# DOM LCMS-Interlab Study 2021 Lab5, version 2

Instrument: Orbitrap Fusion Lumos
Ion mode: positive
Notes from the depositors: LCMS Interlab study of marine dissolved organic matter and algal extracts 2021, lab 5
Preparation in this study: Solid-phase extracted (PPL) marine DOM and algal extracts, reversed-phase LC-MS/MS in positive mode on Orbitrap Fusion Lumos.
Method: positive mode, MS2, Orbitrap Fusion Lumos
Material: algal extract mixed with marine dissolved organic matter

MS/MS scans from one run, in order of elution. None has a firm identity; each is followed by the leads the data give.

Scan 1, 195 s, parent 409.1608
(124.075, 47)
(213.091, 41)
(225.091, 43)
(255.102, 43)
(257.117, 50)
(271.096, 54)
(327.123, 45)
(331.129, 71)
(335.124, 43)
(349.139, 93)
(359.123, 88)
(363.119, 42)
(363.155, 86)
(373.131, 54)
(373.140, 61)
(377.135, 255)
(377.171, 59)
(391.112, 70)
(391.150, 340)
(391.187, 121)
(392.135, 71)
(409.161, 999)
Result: C19H25N2O8+; most likely C19H24N2O8 as [M+H]+. No structure assigned.
Fragment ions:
- 124.075 C7H10NO+
- 213.091 C14H13O2+
- 225.091 C15H13O2+
- 255.102 C16H15O3+
- 257.117 C16H17O3+
- 271.096 C16H15O4+
- 331.129 C17H19N2O5+ (C2H6O3 lost)
- 335.124 C16H19N2O6+ (C3H6O2 lost)
- 349.139 C17H21N2O6+ (C2H4O2 lost)
- 359.123 C18H19N2O6+ (CH6O2 lost)
- 363.155 C18H23N2O6+ (CH2O2 lost)
- 377.135 C18H21N2O7+ (CH4O lost)
- 391.150 C19H23N2O7+ (H2O lost)
- 409.161 C19H25N2O8+ precursor

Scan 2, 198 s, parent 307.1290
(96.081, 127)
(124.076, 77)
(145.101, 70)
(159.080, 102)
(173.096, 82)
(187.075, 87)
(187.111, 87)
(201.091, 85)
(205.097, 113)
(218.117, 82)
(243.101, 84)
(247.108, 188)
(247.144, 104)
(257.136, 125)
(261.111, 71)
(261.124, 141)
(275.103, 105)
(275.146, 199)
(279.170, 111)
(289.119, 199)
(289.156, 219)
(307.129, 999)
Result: Tentative composition C15H19N2O5+.
Fragment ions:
- 96.081 C6H10N+
- 124.076 C7H10NO+
- 145.101 C11H13+
- 159.080 C11H11O+
- 173.096 C12H13O+
- 187.075 C12H11O2+
- 187.111 C13H15O+
- 201.091 C13H13O2+
- 205.097 C11H13N2O2+
- 218.117 C13H16NO2+ (C2H3NO3 lost)
- 247.108 C13H15N2O3+ (C2H4O2 lost)
- 261.124 C14H17N2O3+ (CH2O2 lost)
- 275.103 C14H15N2O4+ (CH4O lost)
- 289.119 C15H17N2O4+ (H2O lost)
- 307.129 C15H19N2O5+ precursor

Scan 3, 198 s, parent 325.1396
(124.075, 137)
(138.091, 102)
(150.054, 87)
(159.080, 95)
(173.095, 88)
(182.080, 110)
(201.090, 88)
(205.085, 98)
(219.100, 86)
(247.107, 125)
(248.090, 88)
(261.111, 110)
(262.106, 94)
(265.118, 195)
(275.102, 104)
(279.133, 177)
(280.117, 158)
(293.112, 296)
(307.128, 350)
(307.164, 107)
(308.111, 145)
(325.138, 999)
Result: Ion formula C15H21N2O6+; adduct and structure open. A better scan would help confirm this.
Fragment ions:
- 124.075 C7H10NO+
- 138.091 C8H12NO+
- 150.054 C8H8NO2+
- 159.080 C11H11O+
- 173.095 C12H13O+
- 182.080 C9H12NO3+
- 201.090 C13H13O2+
- 205.085 C12H13O3+
- 219.100 C13H15O3+
- 247.107 C13H15N2O3+ (C2H6O3 lost)
- 248.090 C13H14NO4+ (C2H7NO2 lost)
- 262.106 C14H16NO4+ (CH5NO2 lost)
- 265.118 C13H17N2O4+ (C2H4O2 lost)
- 275.102 C14H15N2O4+ (CH6O2 lost)
- 279.133 C14H19N2O4+ (CH2O2 lost)
- 280.117 C14H18NO5+ (CH3NO lost)
- 293.112 C14H17N2O5+ (CH4O lost)
- 307.128 C15H19N2O5+ (H2O lost)
- 308.111 C15H18NO6+ (NH3 lost)
- 325.138 C15H21N2O6+ precursor

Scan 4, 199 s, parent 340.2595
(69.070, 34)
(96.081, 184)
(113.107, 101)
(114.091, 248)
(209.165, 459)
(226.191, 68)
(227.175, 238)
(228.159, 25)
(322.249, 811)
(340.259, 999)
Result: Likely O=C1CCCCCNC(=O)CCCCCNC(=O)CCCCCN1 (C18H33N3O3, [M+H]+). Likely class: Lactams.
Fragment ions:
- 69.070 C5H9+
- 96.081 C6H10N+
- 113.107 C6H13N2+
- 114.091 C6H12NO+
- 209.165 C12H21N2O+
- 226.191 C12H24N3O+
- 227.175 C12H23N2O2+
- 322.249 C18H32N3O2+ (H2O lost)
- 340.259 C18H34N3O3+ precursor
Chance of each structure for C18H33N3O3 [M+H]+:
- O=C1CCCCCNC(=O)CCCCCNC(=O)CCCCCN1, p=75%
- something else, p=25%

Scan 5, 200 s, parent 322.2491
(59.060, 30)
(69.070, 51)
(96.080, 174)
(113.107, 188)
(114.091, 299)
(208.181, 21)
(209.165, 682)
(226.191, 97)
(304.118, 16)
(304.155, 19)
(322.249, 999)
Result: Tentative composition C18H32N3O2+.
Fragment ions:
- 59.060 C2H7N2+
- 69.070 C5H9+
- 96.080 C6H10N+
- 113.107 C6H13N2+
- 114.091 C6H12NO+
- 209.165 C12H21N2O+
- 226.191 C12H24N3O+ (C6H8O lost)
- 322.249 C18H32N3O2+ precursor

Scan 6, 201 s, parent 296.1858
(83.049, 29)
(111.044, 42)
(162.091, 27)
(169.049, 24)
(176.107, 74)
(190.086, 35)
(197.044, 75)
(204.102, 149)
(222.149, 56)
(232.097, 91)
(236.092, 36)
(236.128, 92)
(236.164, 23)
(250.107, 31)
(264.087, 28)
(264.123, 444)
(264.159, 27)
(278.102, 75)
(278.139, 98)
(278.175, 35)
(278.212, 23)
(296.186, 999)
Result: Low-mass fragments fit 169.049 C8H9O4+, 111.044 C6H7O2+, 83.049 C5H7O+.

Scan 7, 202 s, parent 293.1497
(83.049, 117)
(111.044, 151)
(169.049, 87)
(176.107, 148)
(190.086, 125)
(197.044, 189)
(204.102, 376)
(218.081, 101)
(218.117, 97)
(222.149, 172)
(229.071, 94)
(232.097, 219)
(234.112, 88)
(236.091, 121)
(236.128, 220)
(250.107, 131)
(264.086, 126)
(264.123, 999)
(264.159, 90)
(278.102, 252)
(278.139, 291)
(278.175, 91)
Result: Probably not a sample metabolite as such: calcium adduct ion, CaC9H25N4O4+.

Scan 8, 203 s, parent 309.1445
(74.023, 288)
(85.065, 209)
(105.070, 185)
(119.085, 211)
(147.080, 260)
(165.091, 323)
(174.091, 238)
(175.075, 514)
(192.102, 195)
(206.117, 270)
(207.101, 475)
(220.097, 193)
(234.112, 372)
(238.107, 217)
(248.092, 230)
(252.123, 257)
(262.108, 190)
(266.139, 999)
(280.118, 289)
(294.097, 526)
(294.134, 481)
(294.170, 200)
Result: Tentative composition C15H21N2O5+.
Fragment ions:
- 74.023 C2H4NO2+
- 85.065 C5H9O+
- 105.070 C8H9+
- 119.085 C9H11+
- 147.080 C10H11O+
- 165.091 C10H13O2+
- 174.091 C11H12NO+
- 175.075 C11H11O2+
- 192.102 C11H14NO2+
- 206.117 C12H16NO2+
- 207.101 C12H15O3+
- 220.097 C12H14NO3+ (C3H7NO2 lost)
- 234.112 C13H16NO3+ (C2H5NO2 lost)
- 238.107 C12H16NO4+ (C3H5NO lost)
- 248.092 C13H14NO4+ (C2H7NO lost)
- 252.123 C13H18NO4+ (C2H3NO lost)
- 262.108 C14H16NO4+ (CH5NO lost)
- 266.139 C14H20NO4+ (HNCO lost)
- 280.118 C14H18NO5+ (CH3N lost)
Chance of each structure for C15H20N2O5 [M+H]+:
- CCCc1cc(C2=NC(C(=O)NO)CO2)cc(OC)c1OC, p=13%
- something else, p=87%

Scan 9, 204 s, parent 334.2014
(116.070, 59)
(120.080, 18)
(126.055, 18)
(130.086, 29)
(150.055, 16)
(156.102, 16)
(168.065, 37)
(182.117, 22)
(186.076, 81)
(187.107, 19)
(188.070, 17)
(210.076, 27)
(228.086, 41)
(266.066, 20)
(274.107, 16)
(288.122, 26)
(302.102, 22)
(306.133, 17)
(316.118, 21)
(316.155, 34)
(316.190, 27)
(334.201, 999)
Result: C19H28NO4+; most likely C19H27NO4 as [M+H]+. No structure assigned.
Fragment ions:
- 116.070 C5H10NO2+
- 120.080 C8H10N+
- 126.055 C6H8NO2+
- 130.086 C6H12NO2+
- 150.055 C8H8NO2+
- 156.102 C8H14NO2+
- 168.065 C8H10NO3+
- 182.117 C10H16NO2+
- 186.076 C8H12NO4+
- 188.070 C11H10NO2+
- 210.076 C10H12NO4+
- 316.190 C19H26NO3+ (H2O lost)
- 334.201 C19H28NO4+ precursor

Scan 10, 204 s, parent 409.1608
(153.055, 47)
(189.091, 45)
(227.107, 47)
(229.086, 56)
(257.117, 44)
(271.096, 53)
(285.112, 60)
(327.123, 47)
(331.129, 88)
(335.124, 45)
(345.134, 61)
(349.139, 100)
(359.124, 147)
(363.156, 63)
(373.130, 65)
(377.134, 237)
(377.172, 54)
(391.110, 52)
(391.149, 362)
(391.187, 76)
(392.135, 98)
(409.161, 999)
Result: C19H25N2O8+; most likely C19H24N2O8 as [M+H]+. No structure assigned.
Fragment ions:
- 153.055 C8H9O3+
- 189.091 C12H13O2+
- 227.107 C15H15O2+
- 229.086 C14H13O3+
- 257.117 C16H17O3+
- 271.096 C16H15O4+
- 285.112 C17H17O4+
- 331.129 C17H19N2O5+ (C2H6O3 lost)
- 335.124 C16H19N2O6+ (C3H6O2 lost)
- 349.139 C17H21N2O6+ (C2H4O2 lost)
- 359.124 C18H19N2O6+ (CH6O2 lost)
- 377.134 C18H21N2O7+ (CH4O lost)
- 391.149 C19H23N2O7+ (H2O lost)
- 409.161 C19H25N2O8+ precursor

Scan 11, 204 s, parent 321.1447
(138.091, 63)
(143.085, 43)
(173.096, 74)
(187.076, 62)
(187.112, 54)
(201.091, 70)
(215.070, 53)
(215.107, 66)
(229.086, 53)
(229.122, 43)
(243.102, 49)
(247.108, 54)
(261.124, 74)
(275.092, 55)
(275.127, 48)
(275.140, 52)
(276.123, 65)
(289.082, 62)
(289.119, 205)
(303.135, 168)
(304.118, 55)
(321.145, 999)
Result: Tentative composition C16H21N2O5+.
Fragment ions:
- 138.091 C8H12NO+
- 143.085 C11H11+
- 173.096 C12H13O+
- 187.076 C12H11O2+
- 187.112 C13H15O+
- 201.091 C13H13O2+
- 215.070 C13H11O3+
- 215.107 C14H15O2+
- 229.086 C14H13O3+ (C2H8N2O2 lost)
- 229.122 C15H17O2+ (CH4N2O3 lost)
- 243.102 C15H15O3+ (CH6N2O2 lost)
- 275.092 C15H15O5+ (CH6N2 lost)
- 276.123 C15H18NO4+ (CH3NO lost)
- 289.119 C15H17N2O4+ (CH4O lost)
- 304.118 C16H18NO5+ (NH3 lost)
- 321.145 C16H21N2O5+ precursor
Chance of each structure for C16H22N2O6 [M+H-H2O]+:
- Pyriferine b, C=C1CCC(OC)C(=O)C1=C(O)C1(C)NC(=O)CCC(N)C(=O)O1, p=26%
- something else, p=74%

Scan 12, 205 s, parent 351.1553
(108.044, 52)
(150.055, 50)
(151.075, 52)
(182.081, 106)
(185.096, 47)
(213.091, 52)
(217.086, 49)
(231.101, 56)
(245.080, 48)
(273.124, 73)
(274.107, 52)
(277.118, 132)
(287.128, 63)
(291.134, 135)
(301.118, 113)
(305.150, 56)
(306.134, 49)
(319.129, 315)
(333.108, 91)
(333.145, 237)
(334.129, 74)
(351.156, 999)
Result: Tentative composition C17H23N2O6+.
Fragment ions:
- 108.044 C6H6NO+
- 150.055 C8H8NO2+
- 151.075 C9H11O2+
- 182.081 C9H12NO3+
- 185.096 C13H13O+
- 213.091 C14H13O2+
- 217.086 C13H13O3+
- 231.101 C14H15O3+
- 245.080 C14H13O4+
- 273.124 C15H17N2O3+ (C2H6O3 lost)
- 274.107 C15H16NO4+ (C2H7NO2 lost)
- 277.118 C14H17N2O4+ (C3H6O2 lost)
- 291.134 C15H19N2O4+ (C2H4O2 lost)
- 301.118 C16H17N2O4+ (CH6O2 lost)
- 306.134 C16H20NO5+ (CH3NO lost)
- 319.129 C16H19N2O5+ (CH4O lost)
- 333.145 C17H21N2O5+ (H2O lost)
- 334.129 C17H20NO6+ (NH3 lost)
- 351.156 C17H23N2O6+ precursor

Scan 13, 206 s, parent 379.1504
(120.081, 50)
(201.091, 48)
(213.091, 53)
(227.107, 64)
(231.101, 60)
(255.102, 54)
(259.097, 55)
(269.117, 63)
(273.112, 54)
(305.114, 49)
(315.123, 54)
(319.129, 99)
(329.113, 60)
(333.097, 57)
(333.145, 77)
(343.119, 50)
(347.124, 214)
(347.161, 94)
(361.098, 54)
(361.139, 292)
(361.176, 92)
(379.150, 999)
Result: Tentative composition C18H23N2O7+.
Fragment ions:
- 120.081 C8H10N+
- 201.091 C13H13O2+
- 213.091 C14H13O2+
- 227.107 C15H15O2+
- 231.101 C14H15O3+
- 255.102 C16H15O3+
- 259.097 C15H15O4+
- 269.117 C17H17O3+
- 273.112 C16H17O4+
- 319.129 C16H19N2O5+ (C2H4O2 lost)
- 329.113 C17H17N2O5+ (CH6O2 lost)
- 333.097 C17H17O7+ (CH6N2 lost)
- 347.124 C17H19N2O6+ (CH4O lost)
- 361.139 C18H21N2O6+ (H2O lost)
- 379.150 C18H23N2O7+ precursor

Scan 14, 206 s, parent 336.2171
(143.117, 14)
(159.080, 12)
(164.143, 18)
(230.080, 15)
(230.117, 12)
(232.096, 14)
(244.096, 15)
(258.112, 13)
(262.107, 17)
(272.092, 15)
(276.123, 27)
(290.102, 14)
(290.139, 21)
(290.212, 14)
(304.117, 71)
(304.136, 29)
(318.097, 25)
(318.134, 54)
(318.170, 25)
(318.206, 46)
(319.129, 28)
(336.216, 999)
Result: Tentative composition C19H30NO4+.

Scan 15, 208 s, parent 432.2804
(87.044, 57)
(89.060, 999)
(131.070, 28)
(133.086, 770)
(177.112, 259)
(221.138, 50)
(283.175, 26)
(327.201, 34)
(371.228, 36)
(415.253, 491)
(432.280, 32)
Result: Likely Nonaethylene glycol, OCCOCCOCCOCCOCCOCCOCCOCCOCCO (C18H38O10, [M+NH4]+). Likely class: Organooxygen compounds.
Fragment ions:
- 87.044 C4H7O2+
- 89.060 C4H9O2+ (*CCOCCO)
- 133.086 C6H13O3+ (*CCOCCOCCO)
- 177.112 C8H17O4+ (*CCOCCOCCOCCO)
- 221.138 C10H21O5+ (*CCOCCOCCOCCOCCO)
- 415.253 C18H39O10+ (NH3 lost)
- 432.280 C18H42NO10+ precursor
Chance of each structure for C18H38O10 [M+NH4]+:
- Nonaethylene glycol, OCCOCCOCCOCCOCCOCCOCCOCCOCCO, p=88%
- something else, p=12%

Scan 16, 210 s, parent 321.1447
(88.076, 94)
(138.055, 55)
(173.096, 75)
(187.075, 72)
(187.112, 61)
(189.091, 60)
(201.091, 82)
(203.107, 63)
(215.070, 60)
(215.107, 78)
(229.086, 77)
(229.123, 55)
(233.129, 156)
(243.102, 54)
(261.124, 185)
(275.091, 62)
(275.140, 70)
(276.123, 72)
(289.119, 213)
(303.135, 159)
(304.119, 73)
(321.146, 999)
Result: Ion formula C16H21N2O5+; adduct and structure open.
Fragment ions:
- 88.076 C4H10NO+
- 138.055 C7H8NO2+
- 173.096 C12H13O+
- 187.075 C12H11O2+
- 187.112 C13H15O+
- 189.091 C12H13O2+
- 201.091 C13H13O2+
- 203.107 C13H15O2+
- 215.070 C13H11O3+
- 215.107 C14H15O2+
- 229.086 C14H13O3+ (C2H8N2O2 lost)
- 229.123 C15H17O2+ (CH4N2O3 lost)
- 233.129 C13H17N2O2+ (C3H4O3 lost)
- 243.102 C15H15O3+ (CH6N2O2 lost)
- 275.091 C15H15O5+ (CH6N2 lost)
- 276.123 C15H18NO4+ (CH3NO lost)
- 321.146 C16H21N2O5+ precursor

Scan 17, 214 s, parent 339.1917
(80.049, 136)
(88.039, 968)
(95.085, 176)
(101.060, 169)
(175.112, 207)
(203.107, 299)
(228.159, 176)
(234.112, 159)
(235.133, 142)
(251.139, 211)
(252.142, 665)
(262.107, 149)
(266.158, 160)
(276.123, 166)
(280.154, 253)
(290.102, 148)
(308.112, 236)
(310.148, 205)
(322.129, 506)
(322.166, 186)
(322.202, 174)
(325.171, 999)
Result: Tentative composition C17H27N2O5+. A better scan would help confirm this.
Fragment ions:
- 80.049 C5H6N+
- 88.039 C3H6NO2+
- 95.085 C7H11+
- 101.060 C5H9O2+
- 175.112 C12H15O+
- 203.107 C13H15O2+
- 228.159 C12H22NO3+
- 234.112 C13H16NO3+
- 235.133 C14H19O3+
- 251.139 C13H19N2O3+ (C4H8O2 lost)
- 262.107 C14H16NO4+ (C3H11NO lost)
- 276.123 C15H18NO4+ (C2H9NO lost)
- 280.154 C15H22NO4+ (C2H5NO lost)

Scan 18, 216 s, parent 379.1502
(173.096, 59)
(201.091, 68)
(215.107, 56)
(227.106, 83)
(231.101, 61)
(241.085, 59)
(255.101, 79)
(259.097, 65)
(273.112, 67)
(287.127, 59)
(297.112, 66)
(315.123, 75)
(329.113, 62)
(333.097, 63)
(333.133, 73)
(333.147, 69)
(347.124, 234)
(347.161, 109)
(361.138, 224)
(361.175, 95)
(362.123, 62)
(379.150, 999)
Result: Tentative composition C18H23N2O7+. A better scan would help confirm this.
Fragment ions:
- 173.096 C12H13O+
- 201.091 C13H13O2+
- 215.107 C14H15O2+
- 227.106 C15H15O2+
- 231.101 C14H15O3+
- 241.085 C15H13O3+
- 255.101 C16H15O3+
- 259.097 C15H15O4+
- 273.112 C16H17O4+
- 287.127 C17H19O4+ (CH4N2O3 lost)
- 329.113 C17H17N2O5+ (CH6O2 lost)
- 333.097 C17H17O7+ (CH6N2 lost)
- 347.124 C17H19N2O6+ (CH4O lost)
- 361.138 C18H21N2O6+ (H2O lost)
- 362.123 C18H20NO7+ (NH3 lost)
- 379.150 C18H23N2O7+ precursor

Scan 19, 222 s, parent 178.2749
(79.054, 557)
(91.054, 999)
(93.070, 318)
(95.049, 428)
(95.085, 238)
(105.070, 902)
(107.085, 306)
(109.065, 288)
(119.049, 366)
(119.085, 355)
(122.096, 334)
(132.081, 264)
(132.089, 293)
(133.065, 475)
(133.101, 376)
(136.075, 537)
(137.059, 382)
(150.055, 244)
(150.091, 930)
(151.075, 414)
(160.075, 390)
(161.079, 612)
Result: Unassigned.

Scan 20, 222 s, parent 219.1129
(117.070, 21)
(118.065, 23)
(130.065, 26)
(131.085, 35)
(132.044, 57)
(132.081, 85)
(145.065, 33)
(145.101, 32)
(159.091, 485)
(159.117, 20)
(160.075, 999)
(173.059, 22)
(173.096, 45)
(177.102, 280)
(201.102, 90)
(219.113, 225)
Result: Tentatively N-Acetylserotonin, CC(=O)NCCc1c[nH]c2ccc(O)cc12 or a related isomer (C12H14N2O2, [M+H]+). Likely class: Indoles and derivatives.
Fragment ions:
- 132.044 C8H6NO+ (C4H9NO lost)
- 132.081 C9H10N+ (C3H5NO2 lost)
- 159.091 C10H11N2+ (C2H4O2 lost)
- 160.075 C10H10NO+ (C2H5NO lost)
- 177.102 C10H13N2O+ (C2H2O lost)
- 201.102 C12H13N2O+ (H2O lost)
- 219.113 C12H15N2O2+ precursor
Chance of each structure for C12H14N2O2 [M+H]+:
- N-Acetylserotonin, CC(=O)NCCc1c[nH]c2ccc(O)cc12, p=5%
- N-[2-(2-oxo-1,3-dihydroindol-3-yl)ethyl]acetamide, CC(=O)NCCC1C(=O)Nc2ccccc21, p=5%
- 1-acetyl-1,2,3,3a,8,8ahexahydropyrrolo[2,3-b]indol-3a-ol, CC(=O)N1CCC2(O)c3ccccc3NC12, p=4%
- something else, p=86%

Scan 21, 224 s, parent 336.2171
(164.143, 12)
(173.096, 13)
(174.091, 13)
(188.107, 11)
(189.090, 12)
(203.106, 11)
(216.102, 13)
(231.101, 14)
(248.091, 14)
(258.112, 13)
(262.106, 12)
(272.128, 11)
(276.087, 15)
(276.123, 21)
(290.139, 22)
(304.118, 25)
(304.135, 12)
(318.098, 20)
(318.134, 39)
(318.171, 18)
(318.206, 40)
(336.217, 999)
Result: C19H30NO4+; most likely C19H29NO4 as [M+H]+. No structure assigned.

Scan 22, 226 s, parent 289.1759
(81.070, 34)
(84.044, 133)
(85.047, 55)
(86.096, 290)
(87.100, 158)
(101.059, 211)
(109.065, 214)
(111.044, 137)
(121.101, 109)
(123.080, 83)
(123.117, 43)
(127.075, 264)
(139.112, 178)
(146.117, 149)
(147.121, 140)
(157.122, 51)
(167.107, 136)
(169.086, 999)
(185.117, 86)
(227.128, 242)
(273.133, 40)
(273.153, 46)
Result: Tentative composition C13H25N2O5+.
Fragment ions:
- 84.044 C4H6NO+
- 86.096 C5H12N+
- 101.059 C5H9O2+
- 109.065 C7H9O+
- 111.044 C6H7O2+
- 121.101 C9H13+
- 123.080 C8H11O+
- 123.117 C9H15+
- 127.075 C7H11O2+
- 139.112 C9H15O+
- 146.117 C7H16NO2+
- 157.122 C9H17O2+
- 167.107 C10H15O2+
- 169.086 C9H13O3+
- 185.117 C10H17O3+
- 227.128 C12H19O4+ (CH6N2O lost)
